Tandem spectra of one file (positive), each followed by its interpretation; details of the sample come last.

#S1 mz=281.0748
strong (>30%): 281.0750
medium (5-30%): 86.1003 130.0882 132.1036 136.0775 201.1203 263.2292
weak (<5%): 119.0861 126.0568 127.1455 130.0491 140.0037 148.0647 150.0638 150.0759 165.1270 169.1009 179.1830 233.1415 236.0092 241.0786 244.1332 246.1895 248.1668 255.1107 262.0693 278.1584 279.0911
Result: Best ion formula, uncertain: C10H14N2NaO6+. Another ion of the same compound would help confirm this. RT 0.8 min.

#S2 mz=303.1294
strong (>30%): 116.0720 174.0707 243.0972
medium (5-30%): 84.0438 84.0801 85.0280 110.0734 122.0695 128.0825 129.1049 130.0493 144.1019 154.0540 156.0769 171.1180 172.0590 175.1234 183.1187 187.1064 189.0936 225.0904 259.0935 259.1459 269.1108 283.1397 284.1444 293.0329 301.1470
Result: By mass alone: 116.0720 C5H10NO2+, 84.0801 C5H10N+. RT 0.8 min.

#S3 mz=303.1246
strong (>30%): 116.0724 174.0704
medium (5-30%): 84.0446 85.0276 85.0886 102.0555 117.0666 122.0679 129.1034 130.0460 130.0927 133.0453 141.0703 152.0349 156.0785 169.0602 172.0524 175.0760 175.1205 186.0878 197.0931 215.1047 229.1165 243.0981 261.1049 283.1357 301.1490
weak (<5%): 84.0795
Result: By mass alone: 141.0703 C11H9+, 102.0555 C4H8NO2+. RT 0.8 min.

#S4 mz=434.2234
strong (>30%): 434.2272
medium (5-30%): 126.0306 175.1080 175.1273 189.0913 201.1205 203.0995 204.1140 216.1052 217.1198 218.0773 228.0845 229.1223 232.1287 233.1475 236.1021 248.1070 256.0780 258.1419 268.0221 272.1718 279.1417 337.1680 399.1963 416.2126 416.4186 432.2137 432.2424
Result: Precursor loses H2O to 416.2126, C6H10O5 to 272.1718. RT 0.9 min.

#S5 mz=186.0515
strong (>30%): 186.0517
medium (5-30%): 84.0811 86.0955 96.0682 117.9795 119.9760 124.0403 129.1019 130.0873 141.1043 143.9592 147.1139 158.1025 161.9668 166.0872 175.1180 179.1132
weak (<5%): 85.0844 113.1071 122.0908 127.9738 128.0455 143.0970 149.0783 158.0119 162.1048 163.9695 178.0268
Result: Unassigned. RT 0.9 min.

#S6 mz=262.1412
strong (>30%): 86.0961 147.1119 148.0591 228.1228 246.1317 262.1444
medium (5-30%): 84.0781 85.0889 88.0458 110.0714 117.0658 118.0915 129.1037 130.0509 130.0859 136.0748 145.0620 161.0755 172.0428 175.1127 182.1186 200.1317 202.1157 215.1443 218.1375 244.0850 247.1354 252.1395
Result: Best ion formula, uncertain: C10H20N3O5+. The call may need more than this one scan. RT 0.9 min.

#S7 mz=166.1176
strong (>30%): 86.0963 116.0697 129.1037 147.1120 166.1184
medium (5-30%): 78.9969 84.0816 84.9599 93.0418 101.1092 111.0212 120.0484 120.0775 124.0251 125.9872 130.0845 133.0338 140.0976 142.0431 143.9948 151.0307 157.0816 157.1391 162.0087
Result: Unknown. RT 1.0 min.

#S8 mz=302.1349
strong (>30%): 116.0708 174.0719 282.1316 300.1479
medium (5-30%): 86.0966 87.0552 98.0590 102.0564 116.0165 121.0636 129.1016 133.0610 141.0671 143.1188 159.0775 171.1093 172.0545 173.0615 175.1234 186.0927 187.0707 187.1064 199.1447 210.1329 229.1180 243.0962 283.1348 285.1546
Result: By mass alone: 116.0708 C5H10NO2+, 102.0564 C4H8NO2+, 87.0552 C3H7N2O+, 86.0966 C5H12N+. RT 1.0 min.

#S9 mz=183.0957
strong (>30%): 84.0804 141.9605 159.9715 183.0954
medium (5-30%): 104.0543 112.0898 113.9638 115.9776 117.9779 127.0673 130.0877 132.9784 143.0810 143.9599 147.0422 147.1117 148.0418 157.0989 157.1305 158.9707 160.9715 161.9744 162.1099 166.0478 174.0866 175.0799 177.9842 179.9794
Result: By mass alone: 84.0804 C5H10N+. RT 1.0 min.

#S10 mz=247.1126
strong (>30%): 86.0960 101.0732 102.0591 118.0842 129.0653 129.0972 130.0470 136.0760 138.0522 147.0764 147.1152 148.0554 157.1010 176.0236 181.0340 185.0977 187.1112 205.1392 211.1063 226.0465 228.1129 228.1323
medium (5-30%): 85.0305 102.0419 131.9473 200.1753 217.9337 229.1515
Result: By mass alone: 86.0960 C5H12N+. RT 1.1 min.

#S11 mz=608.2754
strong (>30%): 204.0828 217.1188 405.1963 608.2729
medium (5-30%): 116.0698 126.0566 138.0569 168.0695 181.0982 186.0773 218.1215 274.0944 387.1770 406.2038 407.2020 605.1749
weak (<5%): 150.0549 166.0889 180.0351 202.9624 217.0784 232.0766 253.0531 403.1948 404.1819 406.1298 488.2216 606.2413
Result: Precursor loses C8H13NO5 to 405.1963. By mass alone: 126.0566 C6H8NO2+, 116.0698 C5H10NO2+. RT 1.4 min.

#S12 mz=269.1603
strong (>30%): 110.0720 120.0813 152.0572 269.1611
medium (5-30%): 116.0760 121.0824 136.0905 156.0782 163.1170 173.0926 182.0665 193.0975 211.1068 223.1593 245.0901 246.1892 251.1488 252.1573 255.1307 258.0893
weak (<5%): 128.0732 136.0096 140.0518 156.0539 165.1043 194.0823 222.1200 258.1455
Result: Precursor loses H2O to 251.1488. Best ion formula, uncertain: C12H21N4O3+. Likely class: Carboxylic acids and derivatives. RT 1.4 min.
Chance of each structure for C12H20N4O3 [M+H]+: Histidinyl-Leucine, CC(C)CC(NC(=O)C(N)Cc1c[nH]cn1)C(=O)O 0.18; Histidinyl-Isoleucine, CCC(C)C(NC(=O)C(N)Cc1c[nH]cn1)C(=O)O 0.06; something else 0.76

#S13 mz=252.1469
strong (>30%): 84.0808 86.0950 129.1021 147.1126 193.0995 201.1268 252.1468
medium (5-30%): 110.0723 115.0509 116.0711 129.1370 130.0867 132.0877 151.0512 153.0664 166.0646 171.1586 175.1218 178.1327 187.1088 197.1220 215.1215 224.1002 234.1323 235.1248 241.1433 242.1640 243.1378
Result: By mass alone: 171.1586 C8H19N4+, 129.1370 C7H17N2+, 116.0711 C5H10NO2+, 86.0950 C5H12N+, 84.0808 C5H10N+. Tentative formulas, best first: C16H18N3+, score 0.12. RT 1.5 min.

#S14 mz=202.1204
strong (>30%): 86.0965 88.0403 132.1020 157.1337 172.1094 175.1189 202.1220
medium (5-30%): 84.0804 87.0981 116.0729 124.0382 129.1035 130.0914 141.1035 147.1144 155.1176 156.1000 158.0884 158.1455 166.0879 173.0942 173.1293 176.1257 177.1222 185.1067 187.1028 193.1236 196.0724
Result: Precursor loses CH2O to 172.1094. By mass alone: 141.1035 C7H13N2O+, 129.1035 C6H13N2O+, 88.0403 C3H6NO2+, 86.0965 C5H12N+, 84.0804 C5H10N+. RT 1.6 min.

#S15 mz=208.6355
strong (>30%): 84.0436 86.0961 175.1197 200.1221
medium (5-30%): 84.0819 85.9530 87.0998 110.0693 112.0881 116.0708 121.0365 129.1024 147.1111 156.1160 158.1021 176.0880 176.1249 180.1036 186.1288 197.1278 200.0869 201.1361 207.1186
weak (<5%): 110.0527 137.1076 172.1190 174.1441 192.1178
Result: Unassigned. RT 1.6 min.

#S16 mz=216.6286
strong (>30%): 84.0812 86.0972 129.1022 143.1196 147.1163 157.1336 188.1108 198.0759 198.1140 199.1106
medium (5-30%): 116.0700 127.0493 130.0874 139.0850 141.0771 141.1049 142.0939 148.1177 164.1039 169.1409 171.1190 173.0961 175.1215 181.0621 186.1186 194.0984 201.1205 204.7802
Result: Unknown. RT 1.6 min.

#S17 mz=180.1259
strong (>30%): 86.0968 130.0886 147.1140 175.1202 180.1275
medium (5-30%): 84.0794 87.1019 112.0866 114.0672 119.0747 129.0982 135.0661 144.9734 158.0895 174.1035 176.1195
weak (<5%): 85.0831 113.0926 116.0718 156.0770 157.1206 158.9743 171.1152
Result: By mass alone: 86.0968 C5H12N+. RT 1.6 min.

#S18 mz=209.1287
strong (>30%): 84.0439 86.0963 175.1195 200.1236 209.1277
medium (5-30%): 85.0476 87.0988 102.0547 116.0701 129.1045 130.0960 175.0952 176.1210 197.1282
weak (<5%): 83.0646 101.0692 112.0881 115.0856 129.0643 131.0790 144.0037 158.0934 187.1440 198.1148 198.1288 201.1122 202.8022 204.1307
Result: By mass alone: 116.0701 C5H10NO2+, 102.0547 C4H8NO2+, 86.0963 C5H12N+. RT 1.6 min.

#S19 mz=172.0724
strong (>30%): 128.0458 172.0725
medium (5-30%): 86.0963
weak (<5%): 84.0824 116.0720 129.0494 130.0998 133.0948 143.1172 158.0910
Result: Best structure, with high confidence: Metronidazole, Cc1ncc([N+](=O)[O-])n1CCO (C6H9N3O3, [M+H]+). Likely class: Azoles. This scan alone may not settle the call. RT 1.6 min.
Chance of each structure for C6H9N3O3 [M+H]+: Metronidazole, Cc1ncc([N+](=O)[O-])n1CCO 0.91; something else 0.09

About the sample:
Sample origin: Mus musculus
Acquired on: maXis
Strain: C57Bl/6
Genotype: Cd8a knockout
Material: feces
Method: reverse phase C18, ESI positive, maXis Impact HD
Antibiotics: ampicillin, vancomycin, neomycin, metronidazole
Health: NASH, obesity, HCC,CD8KO, ABX
Extract: ethanol-water (9:1)
Treatment: high-fat diet
Time: 11 months
Study: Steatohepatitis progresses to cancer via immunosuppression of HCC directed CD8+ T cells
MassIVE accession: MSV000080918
